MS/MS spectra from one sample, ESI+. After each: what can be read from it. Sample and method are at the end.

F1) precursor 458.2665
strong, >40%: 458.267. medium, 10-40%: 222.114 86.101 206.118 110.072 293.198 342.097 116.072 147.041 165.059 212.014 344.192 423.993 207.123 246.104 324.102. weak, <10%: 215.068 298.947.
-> Composition C25H36N3O5+; not identified further. A better scan would help confirm this. Elutes at 144 s.

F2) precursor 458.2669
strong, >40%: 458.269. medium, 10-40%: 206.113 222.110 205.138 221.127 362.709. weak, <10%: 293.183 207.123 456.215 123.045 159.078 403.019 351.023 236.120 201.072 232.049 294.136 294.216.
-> Best ion formula, uncertain: C25H36N3O5+. A better scan would help confirm this. Elutes at 145 s.

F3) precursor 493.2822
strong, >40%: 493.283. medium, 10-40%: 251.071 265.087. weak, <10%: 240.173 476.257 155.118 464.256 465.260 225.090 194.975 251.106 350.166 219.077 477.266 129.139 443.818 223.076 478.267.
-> [M+H]+ of C28H36N4O4; a weak lead is O=C1C2c3cc(ccc3OC2c2ccc(O)cc2)C2CC(O)=NCCCN1CCCCNCCCN2 or something close to it. A better scan would help confirm this. Elutes at 147 s.
Chance of each structure for C28H36N4O4 [M+H]+: 38% O=C1C2c3cc(ccc3OC2c2ccc(O)cc2)C2CC(O)=NCCCN1CCCCNCCCN2; 11% O=C1CC2NCCCNCCCCN(CCCN1)C(=O)C1c3c(cccc32)OC1c1ccc(O)cc1; 5% O=C1CC2NCCCNCCCCN(CCCN1)C(=O)C=Cc1ccc(O)c(c1)Oc1ccc2cc1; 46% not listed
Annotated peaks: m/z 129.139 C7H17N2+; m/z 155.118 C8H15N2O+; m/z 219.077 C11H11N2O3+; m/z 223.076 C15H11O2+; m/z 251.071 C16H11O3+; m/z 251.106 C17H15O2+; m/z 265.087 C17H13O3+; m/z 464.256 C27H34N3O4+ (CH3N lost); m/z 476.257 C28H34N3O4+ (NH3 lost); m/z 493.283 C28H37N4O4+ (precursor)

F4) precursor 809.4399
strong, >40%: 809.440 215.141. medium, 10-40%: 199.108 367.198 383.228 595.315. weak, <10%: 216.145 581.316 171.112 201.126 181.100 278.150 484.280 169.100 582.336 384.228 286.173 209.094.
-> Best ion formula, uncertain: C37H61N8O12+. Elutes at 151 s.
Annotated peaks: m/z 169.100 C13H13+; m/z 171.112 C8H15N2O2+; m/z 199.108 C9H15N2O3+; m/z 278.150 C14H20N3O3+; m/z 286.173 C8H24N5O6+; m/z 384.228 C22H30N3O3+; m/z 809.440 C37H61N8O12+ (precursor)

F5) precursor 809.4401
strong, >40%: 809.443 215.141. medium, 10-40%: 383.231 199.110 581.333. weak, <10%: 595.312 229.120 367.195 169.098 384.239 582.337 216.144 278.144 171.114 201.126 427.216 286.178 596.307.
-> Best ion formula, uncertain: C37H61N8O12+. Elutes at 152 s.
Annotated peaks: m/z 169.098 C8H13N2O2+; m/z 171.114 C8H15N2O2+; m/z 215.141 C10H19N2O3+; m/z 809.443 C37H61N8O12+ (precursor)

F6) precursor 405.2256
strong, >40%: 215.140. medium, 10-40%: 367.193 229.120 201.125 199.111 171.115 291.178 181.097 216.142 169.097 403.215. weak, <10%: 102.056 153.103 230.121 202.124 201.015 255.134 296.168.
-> Low-mass fragments fit 153.103 C8H13N2O+, 102.056 C4H8NO2+. Elutes at 152 s.

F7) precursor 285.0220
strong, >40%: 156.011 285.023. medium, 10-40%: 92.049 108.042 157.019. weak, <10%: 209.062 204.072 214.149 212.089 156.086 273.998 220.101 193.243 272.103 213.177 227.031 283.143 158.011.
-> Tentatively Sulfachloropyridazine, Nc1ccc(S(=O)(=O)Nc2ccc(Cl)nn2)cc1 (C10H9ClN4O2S, [M+H]+). Likely class: Benzene and substituted derivatives. A better scan would help confirm this. Elutes at 152 s.
Chance of each structure for C10H9ClN4O2S [M+H]+: 54% Sulfachloropyridazine, Nc1ccc(S(=O)(=O)Nc2ccc(Cl)nn2)cc1; 33% Sulfaclozine, Nc1ccc(S(=O)(=O)Nc2cncc(Cl)n2)cc1; 3% sulfachlorpyrazine, Nc1ccc(S(=O)(=O)Nc2cnc(Cl)cn2)cc1; 10% not listed
Annotated peaks: m/z 92.049 C6H6N+ (C4H4ClN3O2S lost); m/z 156.011 C6H6NO2S+ (C4H4ClN3 lost); m/z 157.019 C4H5N4OS+ (C6H5ClO lost); m/z 158.011 C5H5ClN3O+ (C5H5NOS lost); m/z 285.023 C10H10ClN4O2S+ (precursor)

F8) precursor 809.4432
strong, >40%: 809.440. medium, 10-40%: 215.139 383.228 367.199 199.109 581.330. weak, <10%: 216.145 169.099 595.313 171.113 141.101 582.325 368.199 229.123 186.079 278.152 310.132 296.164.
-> Best ion formula, uncertain: C37H61N8O12+. Elutes at 153 s.
Annotated peaks: m/z 171.113 C8H15N2O2+; m/z 199.109 C9H15N2O3+; m/z 215.139 C10H19N2O3+; m/z 229.123 C15H17O2+; m/z 809.440 C37H61N8O12+ (precursor)

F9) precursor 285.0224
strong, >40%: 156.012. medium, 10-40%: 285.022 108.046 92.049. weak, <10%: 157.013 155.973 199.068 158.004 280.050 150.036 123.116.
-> Tentatively Sulfachloropyridazine, Nc1ccc(S(=O)(=O)Nc2ccc(Cl)nn2)cc1 (C10H9ClN4O2S, [M+H]+). Likely class: Benzene and substituted derivatives. A better scan would help confirm this. Elutes at 153 s.
Chance of each structure for C10H9ClN4O2S [M+H]+: 52% Sulfachloropyridazine, Nc1ccc(S(=O)(=O)Nc2ccc(Cl)nn2)cc1; 25% Sulfaclozine, Nc1ccc(S(=O)(=O)Nc2cncc(Cl)n2)cc1; 23% not listed
Annotated peaks: m/z 92.049 C6H6N+ (C4H4ClN3O2S lost); m/z 108.046 C6H6NO+ (C4H4ClN3OS lost); m/z 156.012 C6H6NO2S+ (C4H4ClN3 lost); m/z 285.022 C10H10ClN4O2S+ (precursor)

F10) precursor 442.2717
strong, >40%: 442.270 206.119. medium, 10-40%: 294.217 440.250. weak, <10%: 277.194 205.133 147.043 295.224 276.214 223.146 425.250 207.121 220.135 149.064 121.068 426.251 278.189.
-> Likely formula C25H35N3O4 ([M+H]+, ion C25H36N3O4+). Likely class: Phenols. Elutes at 154 s.
Chance of each structure for C25H35N3O4 [M+H]+: 11% NCCCCN(CCCNC(=O)CCc1ccc(O)cc1)C(=O)CCc1ccc(O)cc1 (in silico); 5% O=C(CCc1ccc(O)cc1)NCCCCNCCCNC(=O)CCc1ccc(O)cc1 (in silico); 84% not listed
Annotated peaks: m/z 147.043 C9H7O2+; m/z 205.133 C12H17N2O+; m/z 206.119 C12H16NO2+; m/z 220.135 C13H18NO2+; m/z 223.146 C12H19N2O2+; m/z 277.194 C21H25+ (C4H11N3O4 lost); m/z 278.189 C20H24N+ (C5H12N2O4 lost); m/z 294.217 C16H28N3O2+ (C9H8O2 lost); m/z 442.270 C25H36N3O4+ (precursor)

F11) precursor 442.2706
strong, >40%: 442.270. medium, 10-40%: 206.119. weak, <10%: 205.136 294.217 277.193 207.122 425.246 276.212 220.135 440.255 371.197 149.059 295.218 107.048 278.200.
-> Likely formula C25H35N3O4 ([M+H]+, ion C25H36N3O4+). Elutes at 154 s.

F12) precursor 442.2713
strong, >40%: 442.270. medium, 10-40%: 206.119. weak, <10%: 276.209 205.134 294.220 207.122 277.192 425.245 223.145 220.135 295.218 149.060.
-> Likely formula C25H35N3O4 ([M+H]+, ion C25H36N3O4+). Likely class: Phenols. Elutes at 155 s.
Chance of each structure for C25H35N3O4 [M+H]+: 11% NCCCCN(CCCNC(=O)CCc1ccc(O)cc1)C(=O)CCc1ccc(O)cc1 (in silico); 5% O=C(CCc1ccc(O)cc1)NCCCCNCCCNC(=O)CCc1ccc(O)cc1 (in silico); 84% not listed
Annotated peaks: m/z 149.060 C9H9O2+; m/z 205.134 C12H17N2O+; m/z 206.119 C12H16NO2+; m/z 220.135 C13H18NO2+; m/z 223.145 C12H19N2O2+; m/z 277.192 C16H25N2O2+ (C9H11NO2 lost); m/z 295.218 C20H27N2+ (C5H9NO4 lost); m/z 425.245 C25H33N2O4+ (NH3 lost); m/z 442.270 C25H36N3O4+ (precursor)

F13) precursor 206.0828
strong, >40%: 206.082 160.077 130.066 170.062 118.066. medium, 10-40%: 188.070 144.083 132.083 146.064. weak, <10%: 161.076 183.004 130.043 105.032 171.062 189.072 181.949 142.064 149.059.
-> [M+H]+ of C11H11NO3, probably Indolelactic acid, O=C(O)C(O)Cc1c[nH]c2ccccc12. Likely class: Indoles and derivatives. Elutes at 155 s.
Chance of each structure for C11H11NO3 [M+H]+: 87% Indolelactic acid, O=C(O)C(O)Cc1c[nH]c2ccccc12; 13% not listed
Annotated peaks: m/z 118.066 C8H8N+ from *c1c[nH]c2ccccc12; m/z 130.066 C9H8N+ indolylmethyl (quinolinium); m/z 149.059 C9H9O2+ (C2H3NO lost); m/z 160.077 C10H10NO+ (CH2O2 lost); m/z 188.070 C11H10NO2+ (H2O lost); m/z 206.082 C11H12NO3+ (precursor)

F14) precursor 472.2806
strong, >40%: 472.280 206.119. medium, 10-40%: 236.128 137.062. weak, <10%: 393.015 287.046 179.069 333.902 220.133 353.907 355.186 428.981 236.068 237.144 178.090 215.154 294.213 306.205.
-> Composition C26H38N3O5+; not identified further. A better scan would help confirm this. Elutes at 158 s.

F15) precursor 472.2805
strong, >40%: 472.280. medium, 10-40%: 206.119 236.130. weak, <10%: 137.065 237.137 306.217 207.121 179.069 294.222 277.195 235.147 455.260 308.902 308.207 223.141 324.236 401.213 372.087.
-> Likely formula C26H37N3O5 ([M+H]+, ion C26H38N3O5+). Likely class: Phenols. A better scan would help confirm this. Elutes at 159 s.
Annotated peaks: m/z 206.119 C12H16NO2+; m/z 235.147 C18H19+; m/z 237.137 C16H17N2+; m/z 277.195 C21H25+ (C5H13N3O5 lost); m/z 294.222 C21H28N+ (C5H10N2O5 lost); m/z 306.217 C17H28N3O2+ (C9H10O3 lost); m/z 472.280 C26H38N3O5+ (precursor)

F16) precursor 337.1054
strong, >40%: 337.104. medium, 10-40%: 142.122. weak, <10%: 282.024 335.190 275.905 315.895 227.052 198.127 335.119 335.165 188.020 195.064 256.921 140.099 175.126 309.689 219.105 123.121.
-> Composition C18H18NaO5+; not identified further. Another ion of the same compound would help confirm this. Elutes at 160 s.

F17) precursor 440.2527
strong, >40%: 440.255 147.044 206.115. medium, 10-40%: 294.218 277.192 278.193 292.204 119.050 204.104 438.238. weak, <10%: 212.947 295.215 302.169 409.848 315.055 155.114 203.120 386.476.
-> Likely formula C25H33N3O4 ([M+H]+, ion C25H34N3O4+). Elutes at 161 s.
Chance of each structure for C25H33N3O4 [M+H]+: 13% O=C(C=Cc1ccc(O)cc1)NCCCCNCCCNC(=O)CCc1ccc(O)cc1 (in silico); 4% O=C(C=Cc1ccc(O)cc1)NCCCNCCCCNC(=O)CCc1ccc(O)cc1 (in silico); 83% not listed
Annotated peaks: m/z 119.050 C8H7O+; m/z 147.044 C9H7O2+; m/z 206.115 C7H16N3O4+; m/z 277.192 C16H25N2O2+ (C9H9NO2 lost); m/z 278.193 C20H24N+ (C5H10N2O4 lost); m/z 294.218 C16H28N3O2+ (C9H6O2 lost); m/z 295.215 C20H27N2+ (C5H7NO4 lost); m/z 440.255 C25H34N3O4+ (precursor)

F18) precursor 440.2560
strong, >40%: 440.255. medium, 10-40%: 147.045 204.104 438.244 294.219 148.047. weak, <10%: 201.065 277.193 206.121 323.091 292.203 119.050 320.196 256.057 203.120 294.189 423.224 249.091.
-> Likely formula C25H33N3O4 ([M+H]+, ion C25H34N3O4+). Elutes at 165 s.
Annotated peaks: m/z 119.050 C8H7O+; m/z 147.045 C9H7O2+; m/z 201.065 C11H9N2O2+; m/z 203.120 C12H15N2O+; m/z 249.091 C17H13O2+ (C8H21N3O2 lost); m/z 292.203 C16H26N3O2+ (C9H8O2 lost); m/z 294.219 C16H28N3O2+ (C9H6O2 lost); m/z 320.196 C17H26N3O3+ (C8H8O lost); m/z 440.255 C25H34N3O4+ (precursor)

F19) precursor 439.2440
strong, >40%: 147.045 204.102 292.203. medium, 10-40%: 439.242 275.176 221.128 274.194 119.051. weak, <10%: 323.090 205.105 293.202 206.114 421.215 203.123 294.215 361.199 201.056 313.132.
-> Best ion formula, uncertain: C25H32N3O4+. The selected precursor is its M+1 isotope peak. Elutes at 166 s.

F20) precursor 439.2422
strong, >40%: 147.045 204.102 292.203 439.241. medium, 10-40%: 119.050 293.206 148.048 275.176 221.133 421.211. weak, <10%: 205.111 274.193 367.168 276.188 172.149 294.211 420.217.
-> [M+H]+ of C25H31N3O4; probably Dicoumaroyl Spermidine, O=C(C=Cc1ccc(O)cc1)NCCCCNCCCNC(=O)C=Cc1ccc(O)cc1 or a near isomer. The selected precursor is its M+1 isotope peak. Elutes at 167 s.

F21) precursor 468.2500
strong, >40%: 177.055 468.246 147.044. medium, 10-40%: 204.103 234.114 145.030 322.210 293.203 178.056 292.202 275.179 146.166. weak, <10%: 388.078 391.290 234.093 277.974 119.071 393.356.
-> [M+H]+ of C26H33N3O5; a weak lead is COc1cc(C=CC(=O)NCCCNCCCCNC(=O)C=Cc2ccc(O)cc2)ccc1O or something close to it. Elutes at 170 s.
Chance of each structure for C26H33N3O5 [M+H]+: 24% COc1cc(C=CC(=O)NCCCCNCCCNC(=O)C=Cc2ccc(O)cc2)ccc1O; 12% COc1cc(C=CC(=O)N(CCCCN)CCCNC(=O)C=Cc2ccc(O)cc2)ccc1O; 11% COc1cc(C=CC(=O)NCCCNCCCCNC(=O)C=Cc2ccc(O)cc2)ccc1O; 8% COc1cc(C=CC(=O)N(CCCN)CCCCNC(=O)C=Cc2ccc(O)cc2)ccc1O; 7% COc1cc(C=CC(=O)NCCCCN(CCCN)C(=O)C=Cc2ccc(O)cc2)ccc1O; 38% not listed
Annotated peaks: m/z 119.071 C5H11O3+; m/z 145.030 C9H5O2+; m/z 146.166 C7H20N3+; m/z 147.044 C9H7O2+; m/z 177.055 C10H9O3+; m/z 204.103 C12H14NO2+; m/z 234.093 C16H12NO+; m/z 234.114 C13H16NO3+; m/z 275.179 C21H23+ (C5H11N3O5 lost); m/z 292.202 C16H26N3O2+ (C10H8O3 lost); m/z 293.203 C20H25N2+ (C6H9NO5 lost); m/z 468.246 C26H34N3O5+ (precursor)

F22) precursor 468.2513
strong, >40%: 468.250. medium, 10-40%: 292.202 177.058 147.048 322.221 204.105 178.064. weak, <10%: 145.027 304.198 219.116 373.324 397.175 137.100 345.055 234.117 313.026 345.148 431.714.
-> Likely formula C26H33N3O5 ([M+H]+, ion C26H34N3O5+). Elutes at 171 s.

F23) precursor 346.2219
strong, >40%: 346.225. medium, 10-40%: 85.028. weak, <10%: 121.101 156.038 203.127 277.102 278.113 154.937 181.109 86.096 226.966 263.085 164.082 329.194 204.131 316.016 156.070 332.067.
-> Composition C17H32NO6+; not identified further. A better scan would help confirm this. Elutes at 176 s.

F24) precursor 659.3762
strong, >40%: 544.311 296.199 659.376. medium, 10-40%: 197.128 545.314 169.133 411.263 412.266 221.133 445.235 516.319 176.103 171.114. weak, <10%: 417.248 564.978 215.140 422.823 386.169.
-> No confident match or formula. Elutes at 177 s.

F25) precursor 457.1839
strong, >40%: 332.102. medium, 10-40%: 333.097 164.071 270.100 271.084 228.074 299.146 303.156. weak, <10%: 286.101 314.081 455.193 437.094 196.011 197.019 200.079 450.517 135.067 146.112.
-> No annotation. Elutes at 178 s.

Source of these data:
Species: Homo sapiens
Acquired on: impact
Study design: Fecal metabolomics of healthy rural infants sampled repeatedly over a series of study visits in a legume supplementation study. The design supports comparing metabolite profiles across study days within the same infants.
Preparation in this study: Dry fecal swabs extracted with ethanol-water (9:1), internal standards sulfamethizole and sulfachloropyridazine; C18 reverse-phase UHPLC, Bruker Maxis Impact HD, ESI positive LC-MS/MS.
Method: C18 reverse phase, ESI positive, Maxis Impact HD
Material: feces
Time: day 0
Extract: ethanol-water (9:1)
Clinical group: healthy
Project: Malawi Legume Study
Keywords: Stool, metabolomics
